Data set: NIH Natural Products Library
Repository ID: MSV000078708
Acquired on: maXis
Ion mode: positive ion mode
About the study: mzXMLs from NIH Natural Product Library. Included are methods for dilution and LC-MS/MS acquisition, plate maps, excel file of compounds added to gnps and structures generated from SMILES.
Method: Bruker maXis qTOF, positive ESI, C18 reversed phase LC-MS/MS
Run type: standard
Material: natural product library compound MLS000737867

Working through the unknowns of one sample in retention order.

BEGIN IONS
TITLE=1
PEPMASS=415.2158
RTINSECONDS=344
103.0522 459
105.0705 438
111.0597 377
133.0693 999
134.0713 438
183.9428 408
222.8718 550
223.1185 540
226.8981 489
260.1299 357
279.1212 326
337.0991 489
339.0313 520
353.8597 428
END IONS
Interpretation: Best ion formula, uncertain: C24H31O6+. This scan alone may not settle the call. Some main peaks are unassigned, so the spectrum may be mixed.

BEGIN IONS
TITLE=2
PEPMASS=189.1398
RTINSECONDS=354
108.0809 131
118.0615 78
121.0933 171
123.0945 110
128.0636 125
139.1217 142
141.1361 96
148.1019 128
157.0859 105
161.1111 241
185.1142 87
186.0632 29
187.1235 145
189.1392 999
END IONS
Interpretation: Best ion formula, uncertain: C12H17N2+.

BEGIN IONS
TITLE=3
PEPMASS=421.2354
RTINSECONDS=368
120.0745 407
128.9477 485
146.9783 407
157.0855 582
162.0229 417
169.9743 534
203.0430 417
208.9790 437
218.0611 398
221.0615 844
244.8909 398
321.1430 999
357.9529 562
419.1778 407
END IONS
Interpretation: Best ion formula, uncertain: C18H39NaO7P+. This scan alone may not settle the call.

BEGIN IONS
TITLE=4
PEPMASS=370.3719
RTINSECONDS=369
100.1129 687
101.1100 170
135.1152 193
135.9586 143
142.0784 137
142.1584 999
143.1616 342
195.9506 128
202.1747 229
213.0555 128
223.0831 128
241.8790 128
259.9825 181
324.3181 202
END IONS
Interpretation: Best ion formula, uncertain: C23H48NO2+. This scan alone may not settle the call. Some main peaks are unassigned, so the spectrum may be mixed.

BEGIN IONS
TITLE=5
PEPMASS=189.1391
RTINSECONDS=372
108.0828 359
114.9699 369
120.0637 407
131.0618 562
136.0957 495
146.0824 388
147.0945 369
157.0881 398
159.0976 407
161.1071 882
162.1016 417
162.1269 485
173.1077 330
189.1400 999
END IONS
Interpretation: Mass differences fit C3H6 to 147.0945. Fragments with one fitting formula: 108.0828 C7H10N+.

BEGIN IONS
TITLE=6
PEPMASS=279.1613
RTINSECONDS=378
111.1459 42
121.0274 202 C7H5O2+
122.0367 29
124.8294 36
143.9589 41
146.8412 34
149.0247 999 C8H5O3+
150.0282 136
151.0245 44
167.0343 26
185.8674 24
189.1378 34
211.1513 27
END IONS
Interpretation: C16H23O4+; most likely C16H22O4 as [M+H]+. No structure assigned. This scan alone may not settle the call. (p = 0.87).
Candidates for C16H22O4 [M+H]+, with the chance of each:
Diisobutyl phthalate, CC(C)COC(=O)c1ccccc1C(=O)OCC(C)C (0.08)
Octyl hydrogen phthalate, CCCCCCCCOC(=O)c1ccccc1C(=O)O (0.07)
Dibutyl phthalate, CCCCOC(=O)c1ccccc1C(=O)OCCCC (0.05)
something else (0.80)

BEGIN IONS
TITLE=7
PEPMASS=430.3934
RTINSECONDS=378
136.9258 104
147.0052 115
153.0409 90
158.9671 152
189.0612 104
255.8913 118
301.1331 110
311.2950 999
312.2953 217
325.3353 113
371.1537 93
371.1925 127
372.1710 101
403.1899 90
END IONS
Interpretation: Best ion formula, uncertain: C25H52NO4+. This scan alone may not settle the call.

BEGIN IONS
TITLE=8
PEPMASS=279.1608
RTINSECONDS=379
112.9578 129
114.0328 148
121.0295 69 C7H5O2+
122.0279 124
140.0974 50
149.0237 999 C8H5O3+
150.0225 91
167.0369 76
174.1226 67
180.9243 103
183.0777 120
207.0501 76
220.1145 84
254.0575 115
END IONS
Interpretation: C16H23O4+; most likely C16H22O4 as [M+H]+. No structure assigned. Class: Benzene and substituted derivatives. (p = 0.88)
